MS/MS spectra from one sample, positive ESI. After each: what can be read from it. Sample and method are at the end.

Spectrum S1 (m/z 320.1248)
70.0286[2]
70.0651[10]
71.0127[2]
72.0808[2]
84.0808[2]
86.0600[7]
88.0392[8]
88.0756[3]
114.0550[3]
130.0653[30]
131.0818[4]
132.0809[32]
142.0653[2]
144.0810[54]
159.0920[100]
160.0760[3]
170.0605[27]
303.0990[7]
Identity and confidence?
Likely Tryptophyl-Aspartate, NC(Cc1c[nH]c2ccccc12)C(=O)NC(CC(=O)O)C(=O)O or a close isomer (C15H17N3O5, [M+H]+). Likely class: Carboxylic acids and derivatives. tR 131 s.
Candidates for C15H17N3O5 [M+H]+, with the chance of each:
  Tryptophyl-Aspartate, NC(Cc1c[nH]c2ccccc12)C(=O)NC(CC(=O)O)C(=O)O: 70%
  not listed: 30%
Peak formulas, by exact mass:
  70.0651: C4H8N+
  86.0600: C4H8NO+
  88.0392: C3H6NO2+
  130.0653: C9H8N+
  132.0809: C9H10N+
  144.0810: C10H10N+
  159.0920: C10H11N2+
  170.0605: C11H8NO+
  303.0990: C15H15N2O5+

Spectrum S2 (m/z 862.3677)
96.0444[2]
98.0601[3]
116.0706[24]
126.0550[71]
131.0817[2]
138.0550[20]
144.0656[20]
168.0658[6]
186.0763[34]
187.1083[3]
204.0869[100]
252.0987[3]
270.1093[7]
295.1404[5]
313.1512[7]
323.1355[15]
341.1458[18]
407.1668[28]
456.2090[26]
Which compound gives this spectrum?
Small ions: 168.0658 C8H10NO3+, 144.0656 C6H10NO3+, 138.0550 C7H8NO2+, 126.0550 C6H8NO2+, 116.0706 C5H10NO2+. No formula scored well. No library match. tR 131 s.

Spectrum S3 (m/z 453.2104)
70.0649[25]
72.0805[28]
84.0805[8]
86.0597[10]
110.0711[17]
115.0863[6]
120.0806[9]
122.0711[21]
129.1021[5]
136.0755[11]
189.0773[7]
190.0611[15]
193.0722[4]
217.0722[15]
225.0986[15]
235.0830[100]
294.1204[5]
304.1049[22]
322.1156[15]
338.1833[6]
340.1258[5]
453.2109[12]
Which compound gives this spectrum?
Tentative composition C19H29N6O7+. This ion alone may not settle the call. tR 132 s.
Peak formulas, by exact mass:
  70.0649: C4H8N+
  72.0805: C4H10N+
  84.0805: C5H10N+
  86.0597: C4H8NO+
  110.0711: C5H8N3+
  115.0863: C5H11N2O+
  120.0806: C8H10N+
  122.0711: C6H8N3+
  129.1021: C6H13N2O+
  136.0755: C8H10NO+
  189.0773: C9H9N4O+
  190.0611: C9H8N3O2+
  193.0722: C8H9N4O2+
  217.0722: C10H9N4O2+
  225.0986: C9H13N4O3+
  235.0830: C10H11N4O3+
  294.1204: C12H16N5O4+
  304.1049: C13H14N5O4+
  322.1156: C13H16N5O5+
  338.1833: C15H24N5O4+
  340.1258: C13H18N5O6+
  453.2109: C19H29N6O7+ precursor

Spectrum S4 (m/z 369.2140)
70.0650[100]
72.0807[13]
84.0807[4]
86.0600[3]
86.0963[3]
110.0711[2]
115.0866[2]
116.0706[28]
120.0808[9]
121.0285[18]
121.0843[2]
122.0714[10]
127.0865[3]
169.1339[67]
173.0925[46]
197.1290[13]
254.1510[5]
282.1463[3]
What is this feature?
Likely Pro-Val-Gly-Pro, CC(C)C(NC(=O)C1CCCN1)C(=O)NCC(=O)N1CCCC1C(=O)O or a close isomer (C17H28N4O5, [M+H]+). Likely class: Polypeptides. tR 132 s.
Candidates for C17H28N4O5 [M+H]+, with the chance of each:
  Pro-Val-Gly-Pro, CC(C)C(NC(=O)C1CCCN1)C(=O)NCC(=O)N1CCCC1C(=O)O: 72%
  not listed: 28%
Peak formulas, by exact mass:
  70.0650: C4H8N+
  72.0807: C4H10N+
  116.0706: C5H10NO2+
  120.0808: C8H10N+
  121.0285: C7H5O2+
  122.0714: C6H8N3+
  169.1339: C9H17N2O+
  173.0925: C7H13N2O3+
  197.1290: C10H17N2O2+

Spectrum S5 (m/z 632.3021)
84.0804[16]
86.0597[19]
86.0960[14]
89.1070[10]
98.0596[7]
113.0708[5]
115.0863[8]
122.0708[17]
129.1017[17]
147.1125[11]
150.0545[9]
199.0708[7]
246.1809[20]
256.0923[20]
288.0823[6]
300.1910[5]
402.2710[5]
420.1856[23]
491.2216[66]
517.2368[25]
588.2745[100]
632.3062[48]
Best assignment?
Small ions: 147.1125 C6H15N2O2+, 122.0708 C6H8N3+, 115.0863 C5H11N2O+, 89.1070 C4H13N2+, 86.0960 C5H12N+, 86.0597 C4H8NO+, 84.0804 C5H10N+. Commonly read as 84.0804 (lysine or pipecolate immonium), though other structures fit. No formula scored well. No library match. tR 132 s.

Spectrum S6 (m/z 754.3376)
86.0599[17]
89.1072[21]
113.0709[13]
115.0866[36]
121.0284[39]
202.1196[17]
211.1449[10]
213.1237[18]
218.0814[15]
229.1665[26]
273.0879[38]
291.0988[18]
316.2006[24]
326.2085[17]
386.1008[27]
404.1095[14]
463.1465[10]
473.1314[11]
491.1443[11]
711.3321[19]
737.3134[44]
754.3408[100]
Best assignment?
Mass differences fit HNCO to 711.3321. Small ions: 115.0866 C5H11N2O+, 113.0709 C5H9N2O+, 89.1072 C4H13N2+, 86.0599 C4H8NO+. Candidate ion formulas, none certain: C39H52N3O10S+ (100% of fragment height); C35H52N3O15+ (100% of fragment height). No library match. tR 133 s.

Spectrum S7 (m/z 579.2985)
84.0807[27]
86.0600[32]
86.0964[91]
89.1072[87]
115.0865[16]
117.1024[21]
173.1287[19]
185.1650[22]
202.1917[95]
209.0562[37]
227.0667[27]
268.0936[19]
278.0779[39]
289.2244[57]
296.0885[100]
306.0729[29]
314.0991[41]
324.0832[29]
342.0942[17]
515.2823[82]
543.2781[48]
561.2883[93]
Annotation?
Mass differences fit H2O to 561.2883, 2 H2O to 543.2781, CH2O2 + H2O to 515.2823. Small ions: 173.1287 C8H17N2O2+, 117.1024 C5H13N2O+, 115.0865 C5H11N2O+, 89.1072 C4H13N2+, 86.0964 C5H12N+, 86.0600 C4H8NO+, 84.0807 C5H10N+. Commonly read as 86.0964 (leucine or isoleucine immonium), 84.0807 (lysine or pipecolate immonium), though other structures fit. No formula scored well. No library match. tR 134 s.

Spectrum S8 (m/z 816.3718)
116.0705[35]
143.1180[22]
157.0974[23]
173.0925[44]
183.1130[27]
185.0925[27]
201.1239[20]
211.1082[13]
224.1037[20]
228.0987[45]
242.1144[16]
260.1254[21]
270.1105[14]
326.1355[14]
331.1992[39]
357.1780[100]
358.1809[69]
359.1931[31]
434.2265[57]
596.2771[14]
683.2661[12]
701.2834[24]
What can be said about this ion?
Small ions: 173.0925 C7H13N2O3+, 157.0974 C7H13N2O2+, 143.1180 C7H15N2O+, 116.0705 C5H10NO2+. No formula scored well. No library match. tR 134 s.

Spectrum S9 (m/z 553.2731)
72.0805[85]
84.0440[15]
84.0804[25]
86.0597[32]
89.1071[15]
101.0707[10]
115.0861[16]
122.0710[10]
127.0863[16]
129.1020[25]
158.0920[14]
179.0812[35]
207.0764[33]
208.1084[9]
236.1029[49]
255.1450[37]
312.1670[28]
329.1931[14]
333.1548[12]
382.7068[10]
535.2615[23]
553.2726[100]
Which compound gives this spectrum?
Mass differences fit H2O to 535.2615. Small ions: 158.0920 C6H12N3O2+, 122.0710 C6H8N3+, 115.0861 C5H11N2O+, 101.0707 C4H9N2O+, 89.1071 C4H13N2+, 86.0597 C4H8NO+, 84.0804 C5H10N+, 84.0440 C4H6NO+, 72.0805 C4H10N+. Commonly read as 84.0804 (lysine or pipecolate immonium), 84.0440 (glutamate or glutamine fragment), though other structures fit. Candidate ion formulas, none certain: C22H41N4O12+ (97% of fragment height). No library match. tR 135 s.

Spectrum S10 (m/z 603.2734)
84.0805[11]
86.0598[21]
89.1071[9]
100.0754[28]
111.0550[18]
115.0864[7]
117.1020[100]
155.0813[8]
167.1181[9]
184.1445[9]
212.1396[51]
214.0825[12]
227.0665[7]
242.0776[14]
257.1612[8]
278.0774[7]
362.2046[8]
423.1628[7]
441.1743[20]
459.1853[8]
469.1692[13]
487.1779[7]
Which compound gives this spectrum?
Small ions: 167.1181 C9H15N2O+, 117.1020 C5H13N2O+, 115.0864 C5H11N2O+, 111.0550 C5H7N2O+, 89.1071 C4H13N2+, 86.0598 C4H8NO+, 84.0805 C5H10N+. No formula scored well. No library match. tR 135 s.

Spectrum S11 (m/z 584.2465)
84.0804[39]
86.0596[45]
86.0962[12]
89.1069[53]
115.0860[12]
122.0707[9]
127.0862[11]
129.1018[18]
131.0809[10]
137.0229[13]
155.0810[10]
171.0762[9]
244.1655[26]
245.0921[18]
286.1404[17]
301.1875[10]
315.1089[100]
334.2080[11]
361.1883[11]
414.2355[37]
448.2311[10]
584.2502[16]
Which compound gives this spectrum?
Small ions: 171.0762 C7H11N2O3+, 131.0809 C5H11N2O2+, 122.0707 C6H8N3+, 115.0860 C5H11N2O+, 89.1069 C4H13N2+, 86.0962 C5H12N+, 86.0596 C4H8NO+, 84.0804 C5H10N+. Commonly read as 84.0804 (lysine or pipecolate immonium), though other structures fit. No formula scored well. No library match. tR 135 s.

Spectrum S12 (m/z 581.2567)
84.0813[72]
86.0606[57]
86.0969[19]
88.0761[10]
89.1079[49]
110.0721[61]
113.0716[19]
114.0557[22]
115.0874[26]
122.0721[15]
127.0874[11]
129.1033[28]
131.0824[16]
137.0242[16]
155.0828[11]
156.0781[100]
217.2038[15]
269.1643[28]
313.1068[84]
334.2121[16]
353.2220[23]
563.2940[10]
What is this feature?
Small ions: 115.0874 C5H11N2O+, 114.0557 C5H8NO2+, 113.0716 C5H9N2O+, 89.1079 C4H13N2+, 88.0761 C4H10NO+, 86.0969 C5H12N+, 86.0606 C4H8NO+, 84.0813 C5H10N+. Commonly read as 86.0969 (leucine or isoleucine immonium), 84.0813 (lysine or pipecolate immonium), though other structures fit. No formula scored well. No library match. tR 135 s.

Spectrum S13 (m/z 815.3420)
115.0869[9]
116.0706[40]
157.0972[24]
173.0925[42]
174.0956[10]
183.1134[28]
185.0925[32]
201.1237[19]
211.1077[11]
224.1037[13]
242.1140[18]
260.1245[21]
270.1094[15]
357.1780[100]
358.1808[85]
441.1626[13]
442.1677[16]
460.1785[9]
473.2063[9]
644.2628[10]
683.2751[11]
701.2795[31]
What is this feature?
Small ions: 173.0925 C7H13N2O3+, 157.0972 C7H13N2O2+, 116.0706 C5H10NO2+, 115.0869 C5H11N2O+. No formula scored well. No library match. tR 136 s.

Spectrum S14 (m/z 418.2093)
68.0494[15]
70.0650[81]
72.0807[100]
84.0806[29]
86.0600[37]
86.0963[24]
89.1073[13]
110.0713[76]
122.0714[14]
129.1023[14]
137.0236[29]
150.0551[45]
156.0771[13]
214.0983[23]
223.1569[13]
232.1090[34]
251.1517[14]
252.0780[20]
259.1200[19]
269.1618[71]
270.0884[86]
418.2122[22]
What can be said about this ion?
Tentative composition C20H28N5O5+. tR 136 s.
Peak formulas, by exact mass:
  68.0494: C4H6N+
  70.0650: C4H8N+
  72.0807: C4H10N+
  84.0806: C5H10N+
  86.0600: C4H8NO+
  86.0963: C5H12N+
  89.1073: C4H13N2+
  110.0713: C5H8N3+
  122.0714: C6H8N3+
  129.1023: C6H13N2O+
  137.0236: C7H5O3+
  150.0551: C8H8NO2+
  156.0771: C6H10N3O2+
  214.0983: C12H12N3O+
  223.1569: C13H21NO2+•
  232.1090: C12H14N3O2+
  251.1517: C14H21NO3+•
  252.0780: C16H12O3+•
  259.1200: C13H15N4O2+
  269.1618: C12H21N4O3+
  270.0884: C14H12N3O3+
  418.2122: C20H28N5O5+ precursor

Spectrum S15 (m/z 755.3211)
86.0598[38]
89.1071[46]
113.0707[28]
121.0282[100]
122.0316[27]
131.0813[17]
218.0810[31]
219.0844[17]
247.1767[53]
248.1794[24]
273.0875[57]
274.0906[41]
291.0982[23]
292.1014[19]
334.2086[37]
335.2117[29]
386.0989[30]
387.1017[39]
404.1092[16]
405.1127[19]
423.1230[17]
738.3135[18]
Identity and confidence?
Small ions: 131.0813 C5H11N2O2+, 113.0707 C5H9N2O+, 89.1071 C4H13N2+, 86.0598 C4H8NO+. No formula scored well. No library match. tR 136 s.

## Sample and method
Organism: Burkholderia
Instrument: Orbitrap ID-X
Study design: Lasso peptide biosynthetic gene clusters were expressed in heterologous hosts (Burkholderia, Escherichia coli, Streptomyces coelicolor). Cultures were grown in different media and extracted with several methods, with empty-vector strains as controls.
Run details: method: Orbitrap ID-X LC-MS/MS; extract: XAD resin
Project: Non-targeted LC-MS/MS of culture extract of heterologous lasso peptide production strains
